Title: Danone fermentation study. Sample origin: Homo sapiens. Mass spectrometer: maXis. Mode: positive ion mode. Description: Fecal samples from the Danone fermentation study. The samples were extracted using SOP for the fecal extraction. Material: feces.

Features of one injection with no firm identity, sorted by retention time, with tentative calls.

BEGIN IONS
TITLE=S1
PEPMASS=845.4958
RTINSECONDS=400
152.9952 11 C3H6O5P+
162.9795 15 C4H4O5P+
180.9907 93
199.0014 14
237.0535 26 C15H9O3+
293.1155 12
311.1255 14 C12H24O7P+
367.1888 15
423.2521 100
424.2552 23
END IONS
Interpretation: Tentative composition C40H79O14P2+. Confidence 0.66.

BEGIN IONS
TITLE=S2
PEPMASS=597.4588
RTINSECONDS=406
89.0598 72 C4H9O2+
133.0861 84 C6H13O3+
177.1132 39
183.2129 18
221.1391 17 C10H21O5+
271.2644 19 C17H35O2+
315.2919 16
415.2557 36
595.2535 30
597.4591 100 C31H65O10+ precursor
END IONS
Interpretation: C31H65O10+; most likely C31H64O10 as [M+H]+. No structure assigned. Likely class: Organooxygen compounds. Confidence 0.83.
Ranked candidates for C31H64O10 [M+H]+: CCCCCCCCCCCCCOCCOCCOCCOCCOCCOCCOCCOCCOCCO (0.35) | CCCCCCCCCCC(C)COCCOCCOCCOCCOCCOCCOCCOCCOCCO (0.04) | CC(C)CCCCCCCCCCOCCOCCOCCOCCOCCOCCOCCOCCOCCO (0.04) | CCCCCCCC(CCCCC)OCCOCCOCCOCCOCCOCCOCCOCCOCCO (0.03) | not listed (0.54)

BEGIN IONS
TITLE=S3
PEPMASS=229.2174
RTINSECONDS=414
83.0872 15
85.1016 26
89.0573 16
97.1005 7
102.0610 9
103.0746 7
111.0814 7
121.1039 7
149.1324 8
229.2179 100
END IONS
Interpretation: Small ions: 97.1005 C7H13+, 85.1016 C6H13+.

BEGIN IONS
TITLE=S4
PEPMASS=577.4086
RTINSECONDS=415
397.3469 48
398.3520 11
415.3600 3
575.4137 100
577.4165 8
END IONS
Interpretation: Tentative composition C34H57O7+. A better scan would help confirm this. Much of the strong signal is not assigned to this ion.

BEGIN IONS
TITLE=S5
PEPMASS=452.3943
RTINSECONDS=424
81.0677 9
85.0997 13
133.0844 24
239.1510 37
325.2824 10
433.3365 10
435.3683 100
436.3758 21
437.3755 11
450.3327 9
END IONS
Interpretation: Tentative composition C24H54NO6+. A better scan would help confirm this.

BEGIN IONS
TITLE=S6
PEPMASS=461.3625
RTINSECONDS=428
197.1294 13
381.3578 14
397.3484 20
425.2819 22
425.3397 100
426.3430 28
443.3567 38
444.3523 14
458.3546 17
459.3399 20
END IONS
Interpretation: Ion formula C29H49O4+; adduct and structure open.

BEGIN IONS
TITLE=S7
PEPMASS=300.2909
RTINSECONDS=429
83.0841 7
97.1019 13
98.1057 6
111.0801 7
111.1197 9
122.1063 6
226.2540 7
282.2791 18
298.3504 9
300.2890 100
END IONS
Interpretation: Tentative composition C18H38NO2+.

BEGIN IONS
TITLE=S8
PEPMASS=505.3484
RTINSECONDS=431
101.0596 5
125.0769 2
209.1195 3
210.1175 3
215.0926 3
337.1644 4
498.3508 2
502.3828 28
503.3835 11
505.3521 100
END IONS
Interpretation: No confident match or formula.

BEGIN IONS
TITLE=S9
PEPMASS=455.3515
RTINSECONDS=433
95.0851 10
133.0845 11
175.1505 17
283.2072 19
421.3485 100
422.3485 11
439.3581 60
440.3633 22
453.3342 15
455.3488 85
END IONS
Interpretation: Ion formula C30H47O3+; adduct and structure open.

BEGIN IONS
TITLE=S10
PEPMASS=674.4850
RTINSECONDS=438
156.1016 20 C8H14NO2+
158.0809 20 C7H12NO3+
337.1020 19
365.1408 44
494.4196 24 C30H56NO4+
512.4317 100 C30H58NO5+
513.4311 44 C34H57O3+
514.4088 73 C29H56NO6+
515.4178 25
674.4905 20 C36H68NO10+ precursor
END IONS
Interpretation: Tentatively the lipid HexCer 30:2;O4 (C36H67NO10, [M+H]+). Confidence 0.58.

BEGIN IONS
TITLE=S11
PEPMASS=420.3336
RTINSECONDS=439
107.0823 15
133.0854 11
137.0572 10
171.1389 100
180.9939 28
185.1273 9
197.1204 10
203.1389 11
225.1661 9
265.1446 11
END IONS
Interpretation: Tentative composition C22H46NO6+. A better scan would help confirm this.

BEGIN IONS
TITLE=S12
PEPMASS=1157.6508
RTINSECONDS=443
180.9901 26 C4H6O6P+
235.0005 18 C7H8O7P+
237.0579 14
244.9832 16
262.9955 50 C8H8O8P+
319.0576 15 C12H16O8P+
449.1922 33 C20H34O9P+
505.2533 16
579.3318 100
580.3309 37
END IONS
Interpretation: C56H103O20P2+; most likely C28H51O10P as [2M+H]+. No structure assigned. This ion alone may not settle the call. Confidence 0.72.

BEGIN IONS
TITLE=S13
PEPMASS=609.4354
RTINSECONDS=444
157.1046 11
159.1186 11
180.9906 8
191.0558 9 C7H11O6+
393.3516 52
411.3606 100 C29H47O+
412.3715 47 C29H48O+•
429.3745 39 C29H49O2+
447.3858 30
607.4304 15
END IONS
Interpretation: C35H61O8+; most likely C35H60O8 as [M+H]+. No structure assigned. Confidence 0.87.

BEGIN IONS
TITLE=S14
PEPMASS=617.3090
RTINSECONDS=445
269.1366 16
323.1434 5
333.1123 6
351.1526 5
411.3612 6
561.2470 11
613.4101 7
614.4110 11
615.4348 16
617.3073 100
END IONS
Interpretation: Precursor loses C4H8 to 561.2470.

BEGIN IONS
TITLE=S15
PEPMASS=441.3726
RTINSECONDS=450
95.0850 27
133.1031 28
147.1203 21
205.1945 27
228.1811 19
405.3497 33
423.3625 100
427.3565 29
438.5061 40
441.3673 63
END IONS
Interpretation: Precursor loses H2O to 423.3625, 2 H2O to 405.3497. Small ions: 95.0850 C7H11+.

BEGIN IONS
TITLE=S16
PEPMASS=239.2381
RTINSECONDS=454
81.0706 25 C6H9+
83.0860 48 C6H11+
85.1027 66
95.0854 100 C7H11+
97.1011 58 C7H13+
109.1003 25 C8H13+
123.1149 29
163.0774 38
164.0831 12
239.2378 16 C16H31O+ precursor
END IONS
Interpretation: C16H31O+; most likely C16H32O2 as [M+H-H2O]+. No structure assigned. Likely class: Fatty Acyls. A better scan would help confirm this. Confidence 0.83.
Ranked candidates for C16H32O2 [M+H-H2O]+: Palmitic acid, CCCCCCCCCCCCCCCC(=O)O (0.42) | 2,3-dimethyltetradecanoic acid, CCCCCCCCCCCC(C)C(C)C(=O)O (0.03) | not listed (0.55)

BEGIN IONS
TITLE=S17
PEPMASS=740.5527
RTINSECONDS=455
89.0595 9 C4H9O2+
133.0860 5 C6H13O3+
309.2791 100 C20H37O2+
310.2802 27
723.5443 11
729.4561 5
729.9535 12
737.4238 6
737.9142 5
740.5545 69 C38H78NO12+ precursor
END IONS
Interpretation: Tentative composition C38H78NO12+. Confidence 0.57.

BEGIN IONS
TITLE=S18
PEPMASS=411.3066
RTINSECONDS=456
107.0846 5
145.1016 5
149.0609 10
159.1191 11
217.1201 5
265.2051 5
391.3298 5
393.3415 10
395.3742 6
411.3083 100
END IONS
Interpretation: Small ions: 145.1016 C11H13+, 107.0846 C8H11+.

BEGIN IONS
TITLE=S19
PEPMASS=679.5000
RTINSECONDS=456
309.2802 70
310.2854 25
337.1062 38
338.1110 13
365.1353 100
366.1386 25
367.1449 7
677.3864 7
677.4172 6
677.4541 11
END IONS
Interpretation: Tentative composition C36H71O11+. This ion alone may not settle the call.

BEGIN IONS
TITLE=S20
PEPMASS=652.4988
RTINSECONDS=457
89.0592 7
133.0876 4
309.2792 100 C20H37O2+
310.2816 25
337.1063 46
338.1112 7
635.4747 11 C34H67O10+
636.4893 4
641.4055 5
652.5018 35 C34H70NO10+ precursor
END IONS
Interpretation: [M+NH4]+ of C34H66O10; a weak lead is CCCCCCCCC=CCCCCCCCC(=O)OCCOCCOCCOCCOCCOCCOCCOCCO or something close to it. Likely class: Fatty Acyls. Confidence 0.57.
Ranked candidates for C34H66O10 [M+NH4]+: CCCCCCCCC=CCCCCCCCC(=O)OCCOCCOCCOCCOCCOCCOCCOCCO (0.57) | not listed (0.43)

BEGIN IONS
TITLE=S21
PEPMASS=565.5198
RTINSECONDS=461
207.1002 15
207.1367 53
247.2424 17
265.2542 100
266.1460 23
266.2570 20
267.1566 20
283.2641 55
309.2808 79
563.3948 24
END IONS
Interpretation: Ion formula C36H69O4+; adduct and structure open.

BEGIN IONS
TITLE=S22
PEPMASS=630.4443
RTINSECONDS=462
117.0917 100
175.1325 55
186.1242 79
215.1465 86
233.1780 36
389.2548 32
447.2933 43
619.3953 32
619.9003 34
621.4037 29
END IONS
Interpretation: Small ions: 117.0917 C6H13O2+.

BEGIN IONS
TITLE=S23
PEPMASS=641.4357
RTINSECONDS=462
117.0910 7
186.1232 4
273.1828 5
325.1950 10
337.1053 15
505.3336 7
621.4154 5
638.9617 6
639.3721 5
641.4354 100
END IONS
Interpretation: Small ions: 117.0910 C6H13O2+.

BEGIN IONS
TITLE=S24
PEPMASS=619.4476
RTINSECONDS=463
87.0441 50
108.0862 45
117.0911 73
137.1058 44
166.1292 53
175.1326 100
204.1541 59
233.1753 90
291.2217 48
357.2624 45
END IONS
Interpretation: Small ions: 117.0911 C6H13O2+, 87.0441 C4H7O2+.

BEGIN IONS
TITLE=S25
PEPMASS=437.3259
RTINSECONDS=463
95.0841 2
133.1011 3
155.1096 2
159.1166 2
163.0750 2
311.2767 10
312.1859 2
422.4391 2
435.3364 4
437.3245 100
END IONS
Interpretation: Tentative composition C26H45O5+. A better scan would help confirm this.

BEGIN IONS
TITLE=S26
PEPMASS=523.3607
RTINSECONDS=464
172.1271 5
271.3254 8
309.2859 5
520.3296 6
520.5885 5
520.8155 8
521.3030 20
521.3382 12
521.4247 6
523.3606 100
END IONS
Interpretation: Tentative composition C30H51O7+. A better scan would help confirm this.

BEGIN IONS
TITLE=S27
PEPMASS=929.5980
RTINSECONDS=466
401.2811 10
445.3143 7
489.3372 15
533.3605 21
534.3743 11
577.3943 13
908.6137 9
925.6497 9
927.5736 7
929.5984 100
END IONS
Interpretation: No annotation.

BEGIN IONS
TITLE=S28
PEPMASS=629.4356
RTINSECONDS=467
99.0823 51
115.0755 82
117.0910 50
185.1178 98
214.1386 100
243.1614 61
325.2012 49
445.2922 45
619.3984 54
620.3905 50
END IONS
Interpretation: Small ions: 117.0910 C6H13O2+, 115.0755 C6H11O2+.

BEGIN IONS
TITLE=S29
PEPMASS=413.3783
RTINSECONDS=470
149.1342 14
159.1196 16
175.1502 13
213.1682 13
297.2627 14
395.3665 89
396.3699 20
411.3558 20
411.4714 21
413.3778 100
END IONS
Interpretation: Ion formula C29H49O+; adduct and structure open.

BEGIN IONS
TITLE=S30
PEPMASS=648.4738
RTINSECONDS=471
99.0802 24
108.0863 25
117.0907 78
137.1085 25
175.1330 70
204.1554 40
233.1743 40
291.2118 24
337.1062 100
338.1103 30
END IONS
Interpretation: Unassigned.
